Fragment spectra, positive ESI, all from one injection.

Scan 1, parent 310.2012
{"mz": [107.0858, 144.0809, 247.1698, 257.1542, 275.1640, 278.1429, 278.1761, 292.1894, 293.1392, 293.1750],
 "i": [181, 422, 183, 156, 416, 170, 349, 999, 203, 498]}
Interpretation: Ion formula C17H28NO4+; adduct and structure open. Confidence 1.00. tR 499 s.
Peaks:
m/z 107.0858 C8H11+
m/z 247.1698 C16H23O2+ (CH5NO2 lost)
m/z 257.1542 C17H21O2+ (2 H2O + NH3 lost)
m/z 275.1640 C17H23O3+ (H2O + NH3 lost)
m/z 278.1761 C16H24NO3+ (CH4O lost)
m/z 293.1750 C17H25O4+ (NH3 lost)

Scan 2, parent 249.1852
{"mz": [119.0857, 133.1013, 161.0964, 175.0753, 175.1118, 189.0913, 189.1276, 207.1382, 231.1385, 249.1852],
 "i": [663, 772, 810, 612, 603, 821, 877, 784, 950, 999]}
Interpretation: Ion formula C16H25O2+; adduct and structure open. Confidence 0.99. tR 506 s.
Peaks:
m/z 119.0857 C9H11+
m/z 133.1013 C10H13+
m/z 161.0964 C11H13O+ (C5H12O lost)
m/z 175.1118 C12H15O+ (C4H10O lost)
m/z 189.1276 C13H17O+ (C3H8O lost)
m/z 207.1382 C13H19O2+ (C3H6 lost)
m/z 249.1852 C16H25O2+ precursor

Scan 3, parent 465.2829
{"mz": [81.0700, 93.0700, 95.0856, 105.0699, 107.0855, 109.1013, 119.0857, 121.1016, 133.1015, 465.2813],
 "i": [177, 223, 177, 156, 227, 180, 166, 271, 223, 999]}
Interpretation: Likely formula C24H42O7 ([M+Na]+, ion C24H42NaO7+). This ion alone may not settle the call. Confidence 0.83. tR 531 s.
Peaks:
m/z 81.0700 C6H9+
m/z 93.0700 C7H9+
m/z 95.0856 C7H11+
m/z 105.0699 C8H9+
m/z 107.0855 C8H11+
m/z 109.1013 C8H13+
m/z 119.0857 C9H11+
m/z 121.1016 C9H13+
m/z 133.1015 C10H13+
m/z 465.2813 C24H42NaO7+ precursor

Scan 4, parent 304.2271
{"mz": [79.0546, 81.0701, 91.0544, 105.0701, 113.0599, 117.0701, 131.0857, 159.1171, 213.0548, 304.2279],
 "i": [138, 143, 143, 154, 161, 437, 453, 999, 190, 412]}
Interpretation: Tentative composition C19H30NO2+. Confidence 0.84. tR 532 s.
Peaks:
m/z 79.0546 C6H7+
m/z 81.0701 C6H9+
m/z 91.0544 C7H7+
m/z 105.0701 C8H9+
m/z 113.0599 C6H9O2+
m/z 117.0701 C9H9+
m/z 131.0857 C10H11+
m/z 159.1171 C12H15+
m/z 304.2279 C19H30NO2+ precursor

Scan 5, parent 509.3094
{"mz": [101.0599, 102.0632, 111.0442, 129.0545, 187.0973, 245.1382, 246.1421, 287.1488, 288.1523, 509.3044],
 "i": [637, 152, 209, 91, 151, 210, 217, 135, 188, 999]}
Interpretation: By mass alone: 129.0545 C6H9O3+, 111.0442 C6H7O2+, 101.0599 C5H9O2+. No formula scored well. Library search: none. tR 533 s.

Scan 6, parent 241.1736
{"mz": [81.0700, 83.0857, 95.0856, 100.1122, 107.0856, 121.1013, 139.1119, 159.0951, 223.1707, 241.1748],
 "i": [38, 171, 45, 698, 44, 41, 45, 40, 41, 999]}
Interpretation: [M+H]+ of C13H24N2S; a weak lead is N,N'-Dicyclohexylthiourea, S=C(NC1CCCCC1)NC1CCCCC1 or something close to it. Class: Thioureas. Confidence 0.59. tR 585 s.
Candidates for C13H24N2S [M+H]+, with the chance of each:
N,N'-Dicyclohexylthiourea, S=C(NC1CCCCC1)NC1CCCCC1, p=0.41
none of these, p=0.59
Peaks:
m/z 81.0700 C6H9+
m/z 83.0857 C6H11+
m/z 95.0856 C7H11+
m/z 100.1122 C6H14N+
m/z 107.0856 C8H11+
m/z 121.1013 C9H13+
m/z 159.0951 C7H15N2S+ (C6H10 lost)
m/z 241.1748 C13H25N2S+ precursor

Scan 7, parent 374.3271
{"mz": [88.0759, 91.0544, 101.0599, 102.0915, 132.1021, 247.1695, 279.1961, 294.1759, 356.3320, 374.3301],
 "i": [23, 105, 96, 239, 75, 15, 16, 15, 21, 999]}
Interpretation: Formula candidates: C21H44NO4+, score 0.68. Under C21H44NO4+: fragment formulas: 101.0599 C5H9O2+, 91.0544 C7H7+. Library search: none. tR 597 s.

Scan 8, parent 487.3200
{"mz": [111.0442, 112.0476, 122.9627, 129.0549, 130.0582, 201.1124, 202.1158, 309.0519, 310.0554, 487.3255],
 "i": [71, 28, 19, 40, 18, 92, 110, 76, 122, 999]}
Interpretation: By mass alone: 129.0549 C6H9O3+, 111.0442 C6H7O2+. No formula scored well. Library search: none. tR 604 s.

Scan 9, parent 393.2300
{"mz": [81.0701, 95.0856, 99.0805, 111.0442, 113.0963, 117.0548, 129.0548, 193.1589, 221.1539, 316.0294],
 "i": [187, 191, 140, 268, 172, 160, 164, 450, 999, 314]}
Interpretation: By mass alone: 129.0548 C6H9O3+, 117.0548 C5H9O3+, 113.0963 C7H13O+, 111.0442 C6H7O2+, 99.0805 C6H11O+, 95.0856 C7H11+, 81.0701 C6H9+. No formula scored well. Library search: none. tR 616 s.

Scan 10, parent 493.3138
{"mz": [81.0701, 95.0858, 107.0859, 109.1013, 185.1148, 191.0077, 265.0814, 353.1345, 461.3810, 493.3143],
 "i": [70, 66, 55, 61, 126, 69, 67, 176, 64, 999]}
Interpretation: Likely formula C26H46O7 ([M+Na]+, ion C26H46NaO7+). This ion alone may not settle the call. Confidence 0.92. tR 626 s.
Peaks:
m/z 81.0701 C6H9+
m/z 95.0858 C7H11+
m/z 107.0859 C8H11+
m/z 109.1013 C8H13+
m/z 185.1148 C8H18NaO3+
m/z 493.3143 C26H46NaO7+ precursor

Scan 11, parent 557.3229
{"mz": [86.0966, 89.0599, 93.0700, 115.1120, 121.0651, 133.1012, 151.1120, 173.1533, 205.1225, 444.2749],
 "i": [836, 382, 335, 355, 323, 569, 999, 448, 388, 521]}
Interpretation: Formula candidates: C31H45N2O7+, score 0.60. Under C31H45N2O7+: fragments: 444.2749 C26H38NO5+, 205.1225 C13H17O2+, 173.1533 C10H21O2+, 151.1120 C10H15O+, 133.1012 C10H13+, 121.0651 C8H9O+, 115.1120 C7H15O+, 93.0700 C7H9+, 86.0966 C5H12N+. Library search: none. tR 634 s.

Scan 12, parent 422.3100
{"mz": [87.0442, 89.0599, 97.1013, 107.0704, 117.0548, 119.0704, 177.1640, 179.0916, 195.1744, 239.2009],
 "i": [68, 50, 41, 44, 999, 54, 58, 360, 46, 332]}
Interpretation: By mass alone: 119.0704 C5H11O3+, 117.0548 C5H9O3+, 87.0442 C4H7O2+. No formula scored well. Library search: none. tR 640 s.

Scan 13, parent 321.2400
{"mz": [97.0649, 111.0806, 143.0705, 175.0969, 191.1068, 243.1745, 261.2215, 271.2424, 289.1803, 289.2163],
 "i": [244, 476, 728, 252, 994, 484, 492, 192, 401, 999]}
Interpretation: By mass alone: 143.0705 C7H11O3+, 111.0806 C7H11O+, 97.0649 C6H9O+. No formula scored well. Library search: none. tR 653 s.

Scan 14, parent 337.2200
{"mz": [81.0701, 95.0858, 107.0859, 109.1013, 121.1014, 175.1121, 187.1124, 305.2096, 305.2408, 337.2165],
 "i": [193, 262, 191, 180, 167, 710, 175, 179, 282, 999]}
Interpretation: By mass alone: 121.1014 C9H13+, 109.1013 C8H13+, 107.0859 C8H11+, 95.0858 C7H11+, 81.0701 C6H9+. No formula scored well. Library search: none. tR 660 s.

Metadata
Source given for the study: environmental samples
Acquired on: Q Exactive
Study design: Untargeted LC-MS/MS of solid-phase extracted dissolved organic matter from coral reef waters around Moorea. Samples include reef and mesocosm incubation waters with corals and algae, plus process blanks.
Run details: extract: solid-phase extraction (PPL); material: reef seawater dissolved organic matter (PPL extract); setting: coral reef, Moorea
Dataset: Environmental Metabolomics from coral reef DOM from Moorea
